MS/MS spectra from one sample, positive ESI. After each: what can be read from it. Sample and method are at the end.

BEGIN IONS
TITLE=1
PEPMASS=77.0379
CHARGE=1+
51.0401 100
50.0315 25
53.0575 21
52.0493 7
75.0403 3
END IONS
Ion formula probably C6H5+. This ion alone may not settle the call. Much of the strong signal is not assigned to this ion. Observed at 0.9 min.

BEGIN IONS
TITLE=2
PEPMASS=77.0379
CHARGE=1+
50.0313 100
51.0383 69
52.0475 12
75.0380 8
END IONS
Ion formula probably C6H5+. This ion alone may not settle the call. Much of the strong signal is not assigned to this ion. Observed at 0.9 min.

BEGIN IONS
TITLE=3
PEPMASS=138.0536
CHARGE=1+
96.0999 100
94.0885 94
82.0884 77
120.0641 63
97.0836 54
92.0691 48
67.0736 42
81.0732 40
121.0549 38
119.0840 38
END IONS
Ion formula probably C7H8NO2+. A better scan would help confirm this. Observed at 0.9 min.

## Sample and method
Source: Antarctic bacteria
MS platform: Agilent QTOF
Preparation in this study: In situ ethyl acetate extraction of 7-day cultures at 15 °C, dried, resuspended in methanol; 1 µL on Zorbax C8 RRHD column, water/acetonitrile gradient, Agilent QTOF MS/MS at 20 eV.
This injection: treatment: untreated control; medium: M2
Data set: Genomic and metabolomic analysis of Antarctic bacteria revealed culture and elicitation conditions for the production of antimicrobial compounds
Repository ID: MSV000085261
